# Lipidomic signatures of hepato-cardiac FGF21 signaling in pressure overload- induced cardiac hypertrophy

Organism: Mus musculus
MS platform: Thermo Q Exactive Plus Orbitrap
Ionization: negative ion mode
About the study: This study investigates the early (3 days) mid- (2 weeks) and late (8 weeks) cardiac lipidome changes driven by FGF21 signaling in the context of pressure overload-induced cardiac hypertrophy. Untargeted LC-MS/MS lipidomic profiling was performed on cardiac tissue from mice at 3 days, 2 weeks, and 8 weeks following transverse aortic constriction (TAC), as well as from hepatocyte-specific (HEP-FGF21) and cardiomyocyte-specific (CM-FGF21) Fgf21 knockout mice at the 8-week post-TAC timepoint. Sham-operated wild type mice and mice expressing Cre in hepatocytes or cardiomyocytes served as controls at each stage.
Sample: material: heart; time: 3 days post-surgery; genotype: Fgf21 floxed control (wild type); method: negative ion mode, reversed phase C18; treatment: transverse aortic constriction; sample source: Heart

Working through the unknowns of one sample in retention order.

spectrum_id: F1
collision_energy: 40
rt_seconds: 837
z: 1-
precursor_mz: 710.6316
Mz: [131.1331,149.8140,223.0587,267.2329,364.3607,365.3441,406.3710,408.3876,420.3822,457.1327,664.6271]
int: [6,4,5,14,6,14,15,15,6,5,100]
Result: The ion is C43H84NO6-. A better scan would help confirm this.

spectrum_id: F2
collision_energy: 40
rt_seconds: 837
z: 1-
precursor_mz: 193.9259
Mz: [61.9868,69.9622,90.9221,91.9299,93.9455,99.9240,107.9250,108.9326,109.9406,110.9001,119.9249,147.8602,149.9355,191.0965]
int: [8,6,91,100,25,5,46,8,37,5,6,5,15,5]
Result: Reads as inorganic or metal-containing ion. Estimated probability 0.80.

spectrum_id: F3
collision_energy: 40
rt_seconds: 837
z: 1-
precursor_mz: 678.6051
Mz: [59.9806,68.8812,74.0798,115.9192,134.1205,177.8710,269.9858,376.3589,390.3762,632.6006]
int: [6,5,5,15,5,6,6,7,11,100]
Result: Tentative composition C42H80NO5-. A better scan would help confirm this.

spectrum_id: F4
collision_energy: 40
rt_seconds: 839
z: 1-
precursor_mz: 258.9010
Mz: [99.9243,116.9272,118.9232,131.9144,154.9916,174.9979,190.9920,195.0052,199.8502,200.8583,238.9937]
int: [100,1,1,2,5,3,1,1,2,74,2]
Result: Reads as inorganic or metal-containing ion. Estimated probability 0.80.

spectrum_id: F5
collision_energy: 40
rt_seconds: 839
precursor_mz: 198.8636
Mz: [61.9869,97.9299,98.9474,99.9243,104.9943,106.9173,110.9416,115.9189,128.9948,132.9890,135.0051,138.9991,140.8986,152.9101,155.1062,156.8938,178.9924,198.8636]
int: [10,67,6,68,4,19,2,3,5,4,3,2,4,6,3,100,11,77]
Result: Reads as inorganic or metal-containing ion. Estimated probability 0.80. The spectrum may be mixed.

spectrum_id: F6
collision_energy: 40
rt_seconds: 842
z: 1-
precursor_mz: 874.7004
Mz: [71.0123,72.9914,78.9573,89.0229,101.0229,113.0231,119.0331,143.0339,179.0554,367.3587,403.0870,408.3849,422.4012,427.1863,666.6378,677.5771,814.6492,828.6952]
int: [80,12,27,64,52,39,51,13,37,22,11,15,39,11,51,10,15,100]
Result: The ion is C49H96NO11-.

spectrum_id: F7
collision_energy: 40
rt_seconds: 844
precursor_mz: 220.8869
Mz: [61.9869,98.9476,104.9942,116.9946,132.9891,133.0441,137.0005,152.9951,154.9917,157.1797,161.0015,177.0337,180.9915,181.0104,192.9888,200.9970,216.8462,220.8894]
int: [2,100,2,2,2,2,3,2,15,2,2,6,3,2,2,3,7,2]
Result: Reads as inorganic or metal-containing ion. Estimated probability 0.80. The spectrum may be mixed.

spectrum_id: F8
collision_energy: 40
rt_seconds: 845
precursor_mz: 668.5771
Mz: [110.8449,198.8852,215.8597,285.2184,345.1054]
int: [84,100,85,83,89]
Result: Reads as inorganic or metal-containing ion. Estimated probability 0.65.

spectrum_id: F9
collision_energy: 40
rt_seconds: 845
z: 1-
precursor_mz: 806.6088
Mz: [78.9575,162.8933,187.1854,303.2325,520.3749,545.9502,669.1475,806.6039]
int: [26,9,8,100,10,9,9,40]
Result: Tentatively the lipid PE O-42:5 (C47H86NO7P, [M-H]-). Estimated probability 0.67.
Fragment ions: 303.2325 C20H31O2-; 806.6039 C47H85NO7P- precursor

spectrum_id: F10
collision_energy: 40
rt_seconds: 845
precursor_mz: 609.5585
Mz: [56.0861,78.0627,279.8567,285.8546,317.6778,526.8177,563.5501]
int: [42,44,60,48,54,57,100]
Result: Tentative composition C37H73N2O4-. Much of the strong signal is not assigned to this ion.

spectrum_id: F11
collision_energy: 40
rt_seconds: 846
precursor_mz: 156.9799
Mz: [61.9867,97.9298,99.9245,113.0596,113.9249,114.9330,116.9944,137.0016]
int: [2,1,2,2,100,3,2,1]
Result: Reads as inorganic or metal-containing ion. Estimated probability 0.80.

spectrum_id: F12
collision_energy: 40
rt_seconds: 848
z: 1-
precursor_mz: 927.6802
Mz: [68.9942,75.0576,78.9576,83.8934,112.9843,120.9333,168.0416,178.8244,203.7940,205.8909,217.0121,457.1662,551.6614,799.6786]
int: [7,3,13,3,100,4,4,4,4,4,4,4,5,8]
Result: The ion is C49H97N2NaO10P-. Another ion of the same compound would help confirm this.

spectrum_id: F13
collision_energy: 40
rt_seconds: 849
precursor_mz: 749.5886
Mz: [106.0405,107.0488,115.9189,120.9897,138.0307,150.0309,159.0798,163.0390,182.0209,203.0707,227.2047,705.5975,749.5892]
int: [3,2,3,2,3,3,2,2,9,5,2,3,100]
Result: Tentative composition C52H77O3-. A better scan would help confirm this.

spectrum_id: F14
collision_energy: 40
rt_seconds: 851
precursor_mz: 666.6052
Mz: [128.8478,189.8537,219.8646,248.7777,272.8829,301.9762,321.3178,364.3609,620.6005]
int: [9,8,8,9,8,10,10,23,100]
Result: The ion is C41H80NO5-. A better scan would help confirm this.

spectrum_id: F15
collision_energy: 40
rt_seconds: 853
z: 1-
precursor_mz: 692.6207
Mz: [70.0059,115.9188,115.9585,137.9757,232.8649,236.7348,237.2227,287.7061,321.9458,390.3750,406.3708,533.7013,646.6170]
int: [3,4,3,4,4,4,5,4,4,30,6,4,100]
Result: The ion is C43H82NO5-. A better scan would help confirm this.

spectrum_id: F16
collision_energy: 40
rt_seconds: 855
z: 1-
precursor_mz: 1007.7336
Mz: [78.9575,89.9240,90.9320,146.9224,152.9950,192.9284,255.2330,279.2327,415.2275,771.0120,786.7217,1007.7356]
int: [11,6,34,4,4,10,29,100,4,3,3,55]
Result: C58H104O11P-; most likely C58H105O11P as [M-H]-. No structure assigned. Estimated probability 0.84.
Chance of each structure for C58H105O11P [M-H]-: CCCCCC=CCC=CCCCCCCCC(=O)OC(CO)COP(=O)(O)OCC(COC(=O)CCCCCCCCCCCCCCC)OC(=O)CCCCCCCC=CCC=CCCCCC 21%; CCCCCC=CCC=CCCCCCCCC(=O)OCC(COP(=O)(O)OCC(CO)OC(=O)CCCCCCCCCCCCCCC)OC(=O)CCCCCCCC=CCC=CCCCCC 21%; CCCCCC=CCC=CCCCCCCCCCC(=O)OC(COC(=O)CCCCCCCCCCCCC)COP(=O)(O)OCC(CO)OC(=O)CCCCCCCC=CCC=CCCCCC 4%; CCCCCC=CCC=CCCCCCCCC(=O)OCC(COP(=O)(O)OCC(O)COC(=O)CCCCCCCCCCCCCCC)OC(=O)CCCCCCCC=CCC=CCCCCC (in silico) 3%; none of these 51%
Fragment ions: 152.9950 C3H6O5P-; 255.2330 C16H31O2-; 279.2327 C18H31O2-; 415.2275 C28H31O3-; 1007.7356 C58H104O11P- precursor

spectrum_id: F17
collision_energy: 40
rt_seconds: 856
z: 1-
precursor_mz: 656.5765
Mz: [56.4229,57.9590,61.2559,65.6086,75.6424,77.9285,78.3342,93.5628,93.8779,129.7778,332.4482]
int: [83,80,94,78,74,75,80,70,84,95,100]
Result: Tentative composition C40H79ClNO3-. Another ion of the same compound would help confirm this. Much of the strong signal is not assigned to this ion.

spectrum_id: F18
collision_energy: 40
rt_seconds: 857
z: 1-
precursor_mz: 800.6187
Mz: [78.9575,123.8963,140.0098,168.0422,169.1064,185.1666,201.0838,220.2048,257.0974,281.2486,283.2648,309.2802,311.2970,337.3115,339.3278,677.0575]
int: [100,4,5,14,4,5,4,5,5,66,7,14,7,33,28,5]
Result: The ion is C45H87NO8P-.

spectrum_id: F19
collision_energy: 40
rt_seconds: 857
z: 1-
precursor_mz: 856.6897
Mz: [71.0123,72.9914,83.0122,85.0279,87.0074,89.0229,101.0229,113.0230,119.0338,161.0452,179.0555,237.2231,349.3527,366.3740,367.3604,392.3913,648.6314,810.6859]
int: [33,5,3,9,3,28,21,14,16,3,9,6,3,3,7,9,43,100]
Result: The ion is C49H94NO10-.

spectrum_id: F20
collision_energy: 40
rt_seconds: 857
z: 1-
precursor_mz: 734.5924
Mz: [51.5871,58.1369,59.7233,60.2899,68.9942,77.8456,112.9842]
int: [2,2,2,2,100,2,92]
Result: The ion is C42H81NNaO7-. Another ion of the same compound would help confirm this. Much of the strong signal is not assigned to this ion.

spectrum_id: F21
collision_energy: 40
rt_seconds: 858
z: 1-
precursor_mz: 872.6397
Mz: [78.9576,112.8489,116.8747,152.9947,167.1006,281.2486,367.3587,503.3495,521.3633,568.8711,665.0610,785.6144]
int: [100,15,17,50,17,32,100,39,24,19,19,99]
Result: Tentative composition C48H91NO10P-. A better scan would help confirm this.

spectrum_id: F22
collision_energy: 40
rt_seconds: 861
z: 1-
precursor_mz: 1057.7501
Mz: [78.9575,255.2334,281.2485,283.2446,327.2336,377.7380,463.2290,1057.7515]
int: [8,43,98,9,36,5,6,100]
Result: C62H106O11P-; most likely C62H107O11P as [M-H]-. No structure assigned. Class: Glycerophospholipids. Estimated probability 0.95.
Chance of each structure for C62H107O11P [M-H]-: CCC=CCC=CCC=CCC=CCC=CCC=CCCC(=O)OC(COC(=O)CCCCCCCC=CCCCCCCCC)COP(=O)(O)OCC(CO)OC(=O)CCCCCCCCCCCCCCC 23%; CCC=CCC=CCC=CCC=CCC=CCC=CCCC(=O)OC(COC(=O)CCCCCCCCCCCCCCC)COP(=O)(O)OCC(CO)OC(=O)CCCCCCCC=CCCCCCCCC 19%; CCC=CCC=CCC=CCC=CCC=CCC=CCCC(=O)OCC(COP(=O)(O)OCC(CO)OC(=O)CCCCCCCCCCCCCCC)OC(=O)CCCCCCCC=CCCCCCCCC 5%; none of these 53%
Fragment ions: 255.2334 C16H31O2-; 281.2485 C18H33O2-; 327.2336 C22H31O2-; 1057.7515 C62H106O11P- precursor

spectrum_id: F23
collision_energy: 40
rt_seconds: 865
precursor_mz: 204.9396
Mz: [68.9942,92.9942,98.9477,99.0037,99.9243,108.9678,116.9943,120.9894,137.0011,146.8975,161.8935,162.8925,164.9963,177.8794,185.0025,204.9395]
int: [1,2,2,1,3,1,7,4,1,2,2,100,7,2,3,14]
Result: Reads as inorganic or metal-containing ion. Estimated probability 0.80.

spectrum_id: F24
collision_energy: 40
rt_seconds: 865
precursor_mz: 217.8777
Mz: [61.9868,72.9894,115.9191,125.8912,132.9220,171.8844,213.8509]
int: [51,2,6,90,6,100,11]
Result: Reads as inorganic or metal-containing ion. Estimated probability 0.80.

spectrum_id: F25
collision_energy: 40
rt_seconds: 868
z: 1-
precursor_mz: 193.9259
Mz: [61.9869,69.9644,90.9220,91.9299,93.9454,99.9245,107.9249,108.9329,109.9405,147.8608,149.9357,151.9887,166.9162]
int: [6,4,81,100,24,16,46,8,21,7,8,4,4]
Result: Reads as inorganic or metal-containing ion. Estimated probability 0.80.
